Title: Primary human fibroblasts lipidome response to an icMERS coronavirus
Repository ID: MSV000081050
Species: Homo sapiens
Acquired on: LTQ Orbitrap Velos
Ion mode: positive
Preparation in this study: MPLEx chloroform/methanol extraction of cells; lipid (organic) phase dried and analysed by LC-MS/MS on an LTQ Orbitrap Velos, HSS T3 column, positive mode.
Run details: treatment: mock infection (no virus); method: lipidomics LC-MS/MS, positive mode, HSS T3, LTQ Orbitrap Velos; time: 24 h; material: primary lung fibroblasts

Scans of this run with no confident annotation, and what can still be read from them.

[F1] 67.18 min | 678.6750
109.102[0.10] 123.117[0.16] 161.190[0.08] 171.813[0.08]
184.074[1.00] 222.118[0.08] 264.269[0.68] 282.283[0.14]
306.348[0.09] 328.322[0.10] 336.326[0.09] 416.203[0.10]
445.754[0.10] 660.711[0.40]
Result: Low-mass fragments fit 123.117 C9H15+, 109.102 C8H13+.

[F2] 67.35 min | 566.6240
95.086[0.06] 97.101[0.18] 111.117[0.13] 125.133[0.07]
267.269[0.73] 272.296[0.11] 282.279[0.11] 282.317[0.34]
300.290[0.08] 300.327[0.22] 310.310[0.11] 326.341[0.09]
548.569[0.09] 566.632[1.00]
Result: Ranked ion formulas (unconfirmed): C38H80NO+ (85% of fragment height). If right, neutral C38H79NO, [M+H]+. Assuming C38H80NO+: peaks explained: 326.341 C21H44NO+, 300.327 C19H42NO+, 282.317 C19H40N+, 272.296 C17H38NO+, 267.269 C18H35O+, 125.133 C9H17+, 111.117 C8H15+, 97.101 C7H13+, 95.086 C7H11+.

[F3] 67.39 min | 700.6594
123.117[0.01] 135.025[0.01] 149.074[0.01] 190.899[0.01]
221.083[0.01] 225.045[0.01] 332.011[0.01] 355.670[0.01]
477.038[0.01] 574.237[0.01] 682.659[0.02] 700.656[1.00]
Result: Ion formula probably C44H87NNaO3+. Another ion of the same compound would help confirm this.

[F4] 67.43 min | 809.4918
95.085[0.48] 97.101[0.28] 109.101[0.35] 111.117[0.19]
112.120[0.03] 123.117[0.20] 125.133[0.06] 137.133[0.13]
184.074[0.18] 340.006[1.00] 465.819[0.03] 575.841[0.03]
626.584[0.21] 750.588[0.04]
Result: Low-mass fragments fit 137.133 C10H17+, 125.133 C9H17+, 123.117 C9H15+, 111.117 C8H15+, 109.101 C8H13+, 97.101 C7H13+, 95.085 C7H11+.

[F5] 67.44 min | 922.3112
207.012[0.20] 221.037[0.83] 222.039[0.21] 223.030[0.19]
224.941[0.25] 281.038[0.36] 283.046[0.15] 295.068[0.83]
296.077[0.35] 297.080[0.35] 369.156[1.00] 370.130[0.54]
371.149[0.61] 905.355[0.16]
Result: Reads as siloxane background ion. This scan alone may not settle the call.

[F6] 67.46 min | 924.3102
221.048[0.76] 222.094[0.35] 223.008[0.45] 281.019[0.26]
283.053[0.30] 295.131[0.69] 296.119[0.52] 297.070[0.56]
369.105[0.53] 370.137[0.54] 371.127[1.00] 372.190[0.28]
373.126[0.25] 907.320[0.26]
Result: Reads as siloxane background ion. This scan alone may not settle the call.

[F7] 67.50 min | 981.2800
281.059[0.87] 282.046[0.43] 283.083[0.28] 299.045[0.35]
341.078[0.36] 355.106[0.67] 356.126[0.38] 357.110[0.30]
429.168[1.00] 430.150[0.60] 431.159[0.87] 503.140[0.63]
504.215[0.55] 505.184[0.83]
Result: Reads as siloxane background ion. This scan alone may not settle the call.

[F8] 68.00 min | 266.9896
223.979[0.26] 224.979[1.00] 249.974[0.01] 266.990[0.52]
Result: Reads as inorganic or metal-containing ion.

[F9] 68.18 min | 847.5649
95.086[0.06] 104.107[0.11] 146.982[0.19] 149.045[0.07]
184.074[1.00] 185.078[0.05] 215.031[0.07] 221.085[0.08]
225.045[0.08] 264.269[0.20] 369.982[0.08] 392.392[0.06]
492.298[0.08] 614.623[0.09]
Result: Low-mass fragments fit 104.107 C5H14NO+, 95.086 C7H11+.

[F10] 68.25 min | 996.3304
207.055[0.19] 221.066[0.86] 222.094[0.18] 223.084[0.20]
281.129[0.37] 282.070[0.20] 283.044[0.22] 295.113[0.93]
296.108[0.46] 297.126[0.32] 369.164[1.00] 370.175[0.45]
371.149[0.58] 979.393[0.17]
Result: Reads as siloxane background ion. This scan alone may not settle the call.

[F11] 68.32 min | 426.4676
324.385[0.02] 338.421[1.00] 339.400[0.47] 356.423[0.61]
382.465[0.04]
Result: Ion formula C28H60NO+; adduct and structure open. This scan alone may not settle the call.

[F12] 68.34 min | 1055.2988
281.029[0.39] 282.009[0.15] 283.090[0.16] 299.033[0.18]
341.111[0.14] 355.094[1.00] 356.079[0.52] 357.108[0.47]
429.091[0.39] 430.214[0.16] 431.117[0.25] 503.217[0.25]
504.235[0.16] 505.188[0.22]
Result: Reads as siloxane background ion. This scan alone may not settle the call.

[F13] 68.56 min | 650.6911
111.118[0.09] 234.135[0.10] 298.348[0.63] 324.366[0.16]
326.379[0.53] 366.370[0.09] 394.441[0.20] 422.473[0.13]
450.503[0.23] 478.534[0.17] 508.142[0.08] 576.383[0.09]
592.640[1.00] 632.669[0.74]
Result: Reads as inorganic or metal-containing ion. This scan alone may not settle the call.

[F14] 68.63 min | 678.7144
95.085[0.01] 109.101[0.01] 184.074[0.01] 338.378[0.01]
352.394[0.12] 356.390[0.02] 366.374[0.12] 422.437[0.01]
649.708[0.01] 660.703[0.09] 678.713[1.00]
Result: Reads as inorganic or metal-containing ion. This scan alone may not settle the call.

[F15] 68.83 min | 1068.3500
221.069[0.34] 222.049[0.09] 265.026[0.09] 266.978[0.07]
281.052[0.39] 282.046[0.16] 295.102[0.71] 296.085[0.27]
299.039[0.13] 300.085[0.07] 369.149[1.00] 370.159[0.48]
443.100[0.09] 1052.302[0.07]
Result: Reads as siloxane background ion. This scan alone may not settle the call.

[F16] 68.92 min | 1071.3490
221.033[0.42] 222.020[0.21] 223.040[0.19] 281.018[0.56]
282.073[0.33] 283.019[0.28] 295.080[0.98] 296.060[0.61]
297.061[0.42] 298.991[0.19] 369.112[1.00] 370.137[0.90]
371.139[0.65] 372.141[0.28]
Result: Reads as siloxane background ion. This scan alone may not settle the call.

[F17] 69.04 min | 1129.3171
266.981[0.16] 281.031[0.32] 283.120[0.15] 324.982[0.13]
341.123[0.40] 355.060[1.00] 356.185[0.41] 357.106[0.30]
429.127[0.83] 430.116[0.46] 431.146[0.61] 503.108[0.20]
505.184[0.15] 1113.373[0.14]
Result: Reads as siloxane background ion. This scan alone may not settle the call.

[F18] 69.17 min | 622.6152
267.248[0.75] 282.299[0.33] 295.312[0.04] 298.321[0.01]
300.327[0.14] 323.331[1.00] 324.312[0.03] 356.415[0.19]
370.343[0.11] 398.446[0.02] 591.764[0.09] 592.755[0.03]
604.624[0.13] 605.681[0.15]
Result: Ion formula probably C40H80NO3+.

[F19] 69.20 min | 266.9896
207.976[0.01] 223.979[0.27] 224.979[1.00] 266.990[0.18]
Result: Reads as inorganic or metal-containing ion.

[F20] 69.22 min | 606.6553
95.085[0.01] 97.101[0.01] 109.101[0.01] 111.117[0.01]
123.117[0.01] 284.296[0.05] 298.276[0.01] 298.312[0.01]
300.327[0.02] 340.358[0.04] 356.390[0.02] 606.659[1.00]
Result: Ranked ion formulas (unconfirmed): C41H84NO+ (94% of fragment height). Assuming C41H84NO+: assigned ions: 356.390 C23H50NO+, 340.358 C22H46NO+, 300.327 C19H42NO+, 298.312 C19H40NO+, 284.296 C18H38NO+, 123.117 C9H15+, 111.117 C8H15+, 109.101 C8H13+, 97.101 C7H13+, 95.085 C7H11+.

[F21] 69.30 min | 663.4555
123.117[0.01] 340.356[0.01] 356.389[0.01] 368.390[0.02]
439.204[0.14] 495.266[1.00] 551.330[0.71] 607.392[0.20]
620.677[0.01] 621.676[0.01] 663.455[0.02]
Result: [M+H]+ of C42H63O4P, probably Tris(2,4-di-tert-butylphenyl)phosphate, CC(C)(C)c1ccc(OP(=O)(Oc2ccc(C(C)(C)C)cc2C(C)(C)C)Oc2ccc(C(C)(C)C)cc2C(C)(C)C)c(C(C)(C)C)c1.
Peak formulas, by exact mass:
  663.455 C42H64O4P+ precursor
  607.392 C38H56O4P+
  551.330 C34H48O4P+
  495.266 C30H40O4P+
  439.204 C26H32O4P+
Chance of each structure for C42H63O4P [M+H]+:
  Tris(2,4-di-tert-butylphenyl)phosphate, CC(C)(C)c1ccc(OP(=O)(Oc2ccc(C(C)(C)C)cc2C(C)(C)C)Oc2ccc(C(C)(C)C)cc2C(C)(C)C)c(C(C)(C)C)c1 (80%)
  tris(3,5-ditert-butylphenyl) phosphate, CC(C)(C)c1cc(OP(=O)(Oc2cc(C(C)(C)C)cc(C(C)(C)C)c2)Oc2cc(C(C)(C)C)cc(C(C)(C)C)c2)cc(C(C)(C)C)c1 (4%)
  something else (16%)

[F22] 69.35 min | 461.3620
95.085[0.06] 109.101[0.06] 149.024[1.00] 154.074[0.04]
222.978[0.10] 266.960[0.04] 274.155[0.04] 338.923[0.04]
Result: Ion formula probably C29H49O4+. Class: Benzene and substituted derivatives.
Peak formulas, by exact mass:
  149.024 C8H5O3+
  109.101 C8H13+
  95.085 C7H11+
Chance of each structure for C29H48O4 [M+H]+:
  1-O-decyl 2-O-undecyl benzene-1,2-dicarboxylate, CCCCCCCCCCCOC(=O)c1ccccc1C(=O)OCCCCCCCCCC (18%)
  something else (82%)

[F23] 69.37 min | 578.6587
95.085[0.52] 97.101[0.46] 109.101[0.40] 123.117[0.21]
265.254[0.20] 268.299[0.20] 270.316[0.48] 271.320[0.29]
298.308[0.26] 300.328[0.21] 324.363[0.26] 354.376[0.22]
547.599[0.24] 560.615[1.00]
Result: Low-mass fragments fit 123.117 C9H15+, 109.101 C8H13+, 97.101 C7H13+, 95.085 C7H11+.

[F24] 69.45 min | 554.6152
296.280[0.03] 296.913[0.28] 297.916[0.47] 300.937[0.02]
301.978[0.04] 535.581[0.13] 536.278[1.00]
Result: Reads as inorganic or metal-containing ion.

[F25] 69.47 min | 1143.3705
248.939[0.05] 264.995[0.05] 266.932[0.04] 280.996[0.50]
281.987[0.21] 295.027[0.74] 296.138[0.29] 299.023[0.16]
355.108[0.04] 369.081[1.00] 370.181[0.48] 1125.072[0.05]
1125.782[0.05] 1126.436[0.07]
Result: Reads as siloxane background ion. This scan alone may not settle the call.

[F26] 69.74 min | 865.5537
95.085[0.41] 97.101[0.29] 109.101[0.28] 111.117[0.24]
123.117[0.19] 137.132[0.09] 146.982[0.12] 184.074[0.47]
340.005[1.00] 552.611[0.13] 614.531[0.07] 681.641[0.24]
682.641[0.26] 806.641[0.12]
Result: Low-mass fragments fit 137.132 C10H17+, 123.117 C9H15+, 111.117 C8H15+, 109.101 C8H13+, 97.101 C7H13+, 95.085 C7H11+.

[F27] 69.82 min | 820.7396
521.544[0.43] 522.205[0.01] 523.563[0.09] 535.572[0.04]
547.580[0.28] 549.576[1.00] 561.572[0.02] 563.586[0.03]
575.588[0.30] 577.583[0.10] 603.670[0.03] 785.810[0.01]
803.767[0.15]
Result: Ion formula probably C51H98NO6+.

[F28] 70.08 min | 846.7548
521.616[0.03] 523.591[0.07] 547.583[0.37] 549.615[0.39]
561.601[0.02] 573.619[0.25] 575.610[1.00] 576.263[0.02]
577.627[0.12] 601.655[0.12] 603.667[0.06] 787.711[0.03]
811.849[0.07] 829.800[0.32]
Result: Ion formula probably C53H100NO6+.

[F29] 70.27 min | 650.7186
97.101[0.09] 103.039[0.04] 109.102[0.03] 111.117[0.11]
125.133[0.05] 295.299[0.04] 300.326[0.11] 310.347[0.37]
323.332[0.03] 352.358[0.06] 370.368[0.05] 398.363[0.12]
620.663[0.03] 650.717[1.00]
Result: Reads as inorganic or metal-containing ion. This scan alone may not settle the call.
